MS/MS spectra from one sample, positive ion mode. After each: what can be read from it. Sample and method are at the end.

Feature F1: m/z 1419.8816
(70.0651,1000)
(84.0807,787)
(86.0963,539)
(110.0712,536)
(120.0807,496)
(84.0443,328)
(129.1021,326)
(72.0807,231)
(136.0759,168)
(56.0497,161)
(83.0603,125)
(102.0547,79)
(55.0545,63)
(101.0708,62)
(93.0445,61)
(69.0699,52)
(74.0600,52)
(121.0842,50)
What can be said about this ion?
Fragments with one fitting formula: 136.0759 C8H10NO+, 129.1021 C6H13N2O+, 120.0807 C8H10N+, 110.0712 C5H8N3+, 102.0547 C4H8NO2+, 101.0708 C4H9N2O+, 93.0445 C5H5N2+, 86.0963 C5H12N+, 84.0807 C5H10N+, 84.0443 C4H6NO+, 83.0603 C4H7N2+, 74.0600 C3H8NO+, 72.0807 C4H10N+, 70.0651 C4H8N+, 69.0699 C5H9+, 56.0497 C3H6N+, 55.0545 C4H7+. Elutes at 5.1 min.

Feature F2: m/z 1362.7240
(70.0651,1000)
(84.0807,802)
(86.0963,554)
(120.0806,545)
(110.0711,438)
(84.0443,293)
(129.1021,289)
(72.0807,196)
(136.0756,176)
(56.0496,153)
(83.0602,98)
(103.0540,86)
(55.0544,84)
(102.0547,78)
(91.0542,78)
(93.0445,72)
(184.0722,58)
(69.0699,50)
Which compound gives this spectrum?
Fragments with one fitting formula: 136.0756 C8H10NO+, 129.1021 C6H13N2O+, 120.0806 C8H10N+, 110.0711 C5H8N3+, 103.0540 C8H7+, 102.0547 C4H8NO2+, 93.0445 C5H5N2+, 91.0542 C7H7+, 86.0963 C5H12N+, 84.0807 C5H10N+, 84.0443 C4H6NO+, 83.0602 C4H7N2+, 72.0807 C4H10N+, 70.0651 C4H8N+, 69.0699 C5H9+, 56.0496 C3H6N+, 55.0544 C4H7+. Elutes at 5.1 min.

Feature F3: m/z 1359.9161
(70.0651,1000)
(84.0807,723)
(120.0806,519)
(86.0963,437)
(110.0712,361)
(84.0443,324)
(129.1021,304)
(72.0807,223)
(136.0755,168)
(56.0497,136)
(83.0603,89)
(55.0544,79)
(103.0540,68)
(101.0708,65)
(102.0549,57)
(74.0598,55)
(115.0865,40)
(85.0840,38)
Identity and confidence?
Fragments with one fitting formula: 136.0755 C8H10NO+, 129.1021 C6H13N2O+, 120.0806 C8H10N+, 110.0712 C5H8N3+, 103.0540 C8H7+, 102.0549 C4H8NO2+, 101.0708 C4H9N2O+, 86.0963 C5H12N+, 84.0807 C5H10N+, 84.0443 C4H6NO+, 83.0603 C4H7N2+, 74.0598 C3H8NO+, 72.0807 C4H10N+, 70.0651 C4H8N+, 56.0497 C3H6N+, 55.0544 C4H7+. Elutes at 5.1 min.

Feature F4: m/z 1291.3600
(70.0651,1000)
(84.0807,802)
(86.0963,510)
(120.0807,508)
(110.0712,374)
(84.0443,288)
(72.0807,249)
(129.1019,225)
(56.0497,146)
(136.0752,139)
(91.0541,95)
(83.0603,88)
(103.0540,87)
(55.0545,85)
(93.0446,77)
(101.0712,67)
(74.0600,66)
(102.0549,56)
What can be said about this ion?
Fragments with one fitting formula: 136.0752 C8H10NO+, 129.1019 C6H13N2O+, 120.0807 C8H10N+, 110.0712 C5H8N3+, 103.0540 C8H7+, 102.0549 C4H8NO2+, 101.0712 C4H9N2O+, 93.0446 C5H5N2+, 91.0541 C7H7+, 86.0963 C5H12N+, 84.0807 C5H10N+, 84.0443 C4H6NO+, 83.0603 C4H7N2+, 74.0600 C3H8NO+, 72.0807 C4H10N+, 70.0651 C4H8N+, 56.0497 C3H6N+, 55.0545 C4H7+. Elutes at 5.1 min.

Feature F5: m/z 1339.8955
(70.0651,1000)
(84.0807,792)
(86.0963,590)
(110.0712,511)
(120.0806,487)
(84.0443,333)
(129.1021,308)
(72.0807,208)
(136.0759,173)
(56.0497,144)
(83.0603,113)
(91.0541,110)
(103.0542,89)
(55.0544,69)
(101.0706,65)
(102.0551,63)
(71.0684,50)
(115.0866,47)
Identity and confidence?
Fragments with one fitting formula: 136.0759 C8H10NO+, 129.1021 C6H13N2O+, 120.0806 C8H10N+, 110.0712 C5H8N3+, 103.0542 C8H7+, 102.0551 C4H8NO2+, 101.0706 C4H9N2O+, 91.0541 C7H7+, 86.0963 C5H12N+, 84.0807 C5H10N+, 84.0443 C4H6NO+, 83.0603 C4H7N2+, 72.0807 C4H10N+, 70.0651 C4H8N+, 56.0497 C3H6N+, 55.0544 C4H7+. Elutes at 5.1 min.

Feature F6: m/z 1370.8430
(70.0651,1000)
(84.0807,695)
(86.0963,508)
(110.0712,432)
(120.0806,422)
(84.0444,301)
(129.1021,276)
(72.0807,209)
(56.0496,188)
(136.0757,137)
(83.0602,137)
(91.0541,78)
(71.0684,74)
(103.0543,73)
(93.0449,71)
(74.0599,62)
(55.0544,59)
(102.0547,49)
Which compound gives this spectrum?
Fragments with one fitting formula: 136.0757 C8H10NO+, 129.1021 C6H13N2O+, 120.0806 C8H10N+, 110.0712 C5H8N3+, 103.0543 C8H7+, 93.0449 C5H5N2+, 91.0541 C7H7+, 86.0963 C5H12N+, 84.0807 C5H10N+, 84.0444 C4H6NO+, 83.0602 C4H7N2+, 74.0599 C3H8NO+, 72.0807 C4H10N+, 70.0651 C4H8N+, 56.0496 C3H6N+, 55.0544 C4H7+. Elutes at 5.1 min.

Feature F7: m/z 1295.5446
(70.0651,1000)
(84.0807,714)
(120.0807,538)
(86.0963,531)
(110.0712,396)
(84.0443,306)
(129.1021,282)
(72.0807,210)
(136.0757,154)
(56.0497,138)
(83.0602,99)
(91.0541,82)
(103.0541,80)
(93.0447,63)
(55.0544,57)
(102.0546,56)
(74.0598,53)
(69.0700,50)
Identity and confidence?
Fragments with one fitting formula: 136.0757 C8H10NO+, 129.1021 C6H13N2O+, 120.0807 C8H10N+, 110.0712 C5H8N3+, 103.0541 C8H7+, 102.0546 C4H8NO2+, 93.0447 C5H5N2+, 91.0541 C7H7+, 86.0963 C5H12N+, 84.0807 C5H10N+, 84.0443 C4H6NO+, 83.0602 C4H7N2+, 74.0598 C3H8NO+, 72.0807 C4H10N+, 70.0651 C4H8N+, 56.0497 C3H6N+, 55.0544 C4H7+. Elutes at 5.1 min.

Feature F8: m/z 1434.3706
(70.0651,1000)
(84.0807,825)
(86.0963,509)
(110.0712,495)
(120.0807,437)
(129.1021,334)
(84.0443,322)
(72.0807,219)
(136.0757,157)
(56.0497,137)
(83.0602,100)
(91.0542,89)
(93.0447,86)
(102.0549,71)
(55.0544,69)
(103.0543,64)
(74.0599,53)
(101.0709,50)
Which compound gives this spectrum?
Fragments with one fitting formula: 136.0757 C8H10NO+, 129.1021 C6H13N2O+, 120.0807 C8H10N+, 110.0712 C5H8N3+, 103.0543 C8H7+, 102.0549 C4H8NO2+, 101.0709 C4H9N2O+, 93.0447 C5H5N2+, 91.0542 C7H7+, 86.0963 C5H12N+, 84.0807 C5H10N+, 84.0443 C4H6NO+, 83.0602 C4H7N2+, 74.0599 C3H8NO+, 72.0807 C4H10N+, 70.0651 C4H8N+, 56.0497 C3H6N+, 55.0544 C4H7+. Elutes at 5.1 min.

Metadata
Sample origin: Mus musculus
MS platform: Q Exactive
Sample metadata: material: blood serum; extract: 70% methanol
Study: BAAT knockout mouse metabolome
MassIVE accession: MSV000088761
